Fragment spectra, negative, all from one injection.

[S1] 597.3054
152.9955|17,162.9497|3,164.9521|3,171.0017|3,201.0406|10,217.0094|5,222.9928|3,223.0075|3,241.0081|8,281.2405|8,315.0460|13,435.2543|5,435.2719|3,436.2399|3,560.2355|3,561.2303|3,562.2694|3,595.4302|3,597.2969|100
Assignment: Losses from the precursor: H2O + NH3 to 562.2694, C6H10O5 to 435.2543. Eluted at 3.9 min.

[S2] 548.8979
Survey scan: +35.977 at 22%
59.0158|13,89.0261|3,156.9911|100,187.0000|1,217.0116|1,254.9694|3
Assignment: Probably not a sample metabolite as such: salt cluster ion, C6H8O14F6P2Na3-. Estimated probability 0.84. Eluted at 4.0 min.

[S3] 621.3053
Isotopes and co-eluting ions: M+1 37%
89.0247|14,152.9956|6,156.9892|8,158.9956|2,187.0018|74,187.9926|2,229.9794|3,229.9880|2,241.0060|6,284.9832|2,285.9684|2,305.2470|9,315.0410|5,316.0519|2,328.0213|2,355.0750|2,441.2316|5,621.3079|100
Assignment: A weak lead: LPI 20:3, C29H51O12P, [M-H]-. This scan alone may not settle the call. Estimated probability 0.57. Eluted at 4.0 min.
Assigned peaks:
89.0247 = C3H5O3-
152.9956 = C3H6O5P-
187.0018 = C3H8O7P-
305.2470 = C20H33O2-
315.0410 = C16H12O5P-
621.3079 = C29H50O12P- (precursor)

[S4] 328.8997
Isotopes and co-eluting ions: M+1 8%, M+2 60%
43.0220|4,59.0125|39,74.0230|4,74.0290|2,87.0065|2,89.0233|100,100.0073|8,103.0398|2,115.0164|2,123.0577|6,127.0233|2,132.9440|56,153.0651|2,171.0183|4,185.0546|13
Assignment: Probably not a sample metabolite as such: salt cluster ion, C4H9O8ClPK2-. This scan alone may not settle the call. Estimated probability 0.87. Eluted at 4.0 min.

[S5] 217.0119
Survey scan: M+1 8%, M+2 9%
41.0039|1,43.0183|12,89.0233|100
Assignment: Tentative composition C4H10O8P-. May be an in-source fragment. Estimated probability 0.70. Eluted at 3.9 min.
Assigned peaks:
43.0183 = C2H3O-
89.0233 = C3H5O3-

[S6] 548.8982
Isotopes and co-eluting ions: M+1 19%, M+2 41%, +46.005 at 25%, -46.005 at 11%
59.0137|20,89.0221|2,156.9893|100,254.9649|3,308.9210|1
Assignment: Probably not a sample metabolite as such: salt cluster ion, C6H8O14F6P2Na3-. Estimated probability 0.84. Eluted at 4.0 min.

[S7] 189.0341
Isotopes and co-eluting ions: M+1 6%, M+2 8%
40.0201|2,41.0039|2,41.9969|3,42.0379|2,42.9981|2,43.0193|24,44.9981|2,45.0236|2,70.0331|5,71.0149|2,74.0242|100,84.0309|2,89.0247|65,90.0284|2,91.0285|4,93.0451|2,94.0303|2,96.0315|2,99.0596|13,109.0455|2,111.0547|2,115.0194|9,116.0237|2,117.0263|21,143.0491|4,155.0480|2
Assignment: Ranked ion formulas (unconfirmed): C6H9N2O3S- 0.61. If right, neutral C6H10N2O3S, [M-H]-. Assuming C6H9N2O3S-: assigned ions: 89.0247 C3H5O3-, 74.0242 C2H4NO2-, 43.0193 C2H3O-. Eluted at 3.9 min.

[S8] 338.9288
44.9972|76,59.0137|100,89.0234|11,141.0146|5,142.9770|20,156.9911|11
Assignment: Probably not a sample metabolite as such: salt cluster ion, C5H10O10PK2-. Estimated probability 0.84. Eluted at 4.0 min.

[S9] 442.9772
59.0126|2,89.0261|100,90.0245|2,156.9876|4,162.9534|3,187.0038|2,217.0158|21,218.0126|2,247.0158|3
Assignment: Ranked ion formulas (unconfirmed): C16H12ClN2O7S2- 0.12. Eluted at 4.0 min.

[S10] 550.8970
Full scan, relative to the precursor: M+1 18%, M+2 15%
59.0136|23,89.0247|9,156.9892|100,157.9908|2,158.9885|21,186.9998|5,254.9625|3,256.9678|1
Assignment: Fragments with one fitting formula: 89.0247 C3H5O3-, 59.0136 C2H3O2-. Eluted at 4.0 min.

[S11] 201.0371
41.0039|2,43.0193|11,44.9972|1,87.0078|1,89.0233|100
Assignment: Fragments with one fitting formula: 89.0233 C3H5O3-, 43.0193 C2H3O-. Commonly read as 89.0233 (lactate), though other structures fit. Eluted at 3.9 min.

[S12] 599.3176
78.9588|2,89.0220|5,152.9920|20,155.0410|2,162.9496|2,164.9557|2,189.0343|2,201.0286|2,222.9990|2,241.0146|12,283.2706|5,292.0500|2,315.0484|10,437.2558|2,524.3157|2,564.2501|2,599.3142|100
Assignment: The ion is C27H52O12P-. This scan alone may not settle the call. Eluted at 3.9 min.

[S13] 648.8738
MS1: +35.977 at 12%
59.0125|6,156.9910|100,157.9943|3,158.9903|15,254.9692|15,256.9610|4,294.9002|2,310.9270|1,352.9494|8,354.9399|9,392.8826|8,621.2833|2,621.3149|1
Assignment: Probably not a sample metabolite as such: salt cluster ion, C11H13O18Na6K2-. Estimated probability 0.74. Eluted at 4.0 min.

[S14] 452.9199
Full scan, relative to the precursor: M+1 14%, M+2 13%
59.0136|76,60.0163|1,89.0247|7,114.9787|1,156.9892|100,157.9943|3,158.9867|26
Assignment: Fragments with one fitting formula: 89.0247 C3H5O3-, 59.0136 C2H3O2-. Eluted at 4.0 min.

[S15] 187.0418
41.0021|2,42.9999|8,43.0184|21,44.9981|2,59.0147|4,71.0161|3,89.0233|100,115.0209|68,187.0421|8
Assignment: Fragments with one fitting formula: 89.0233 C3H5O3-, 43.0184 C2H3O-. Commonly read as 89.0233 (lactate), though other structures fit. Eluted at 3.9 min.

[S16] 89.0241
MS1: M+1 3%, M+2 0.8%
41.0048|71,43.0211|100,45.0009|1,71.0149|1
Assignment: The ion is C3H5O3-. This scan alone may not settle the call. Eluted at 3.9 min.

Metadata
Organism or sample type: Homo sapiens
Mass spectrometer: ABI Sciex 6600 TripleTOF
Strain: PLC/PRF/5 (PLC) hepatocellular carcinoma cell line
Genotype: circLARP2 knockout
Material: Cultured cells
Run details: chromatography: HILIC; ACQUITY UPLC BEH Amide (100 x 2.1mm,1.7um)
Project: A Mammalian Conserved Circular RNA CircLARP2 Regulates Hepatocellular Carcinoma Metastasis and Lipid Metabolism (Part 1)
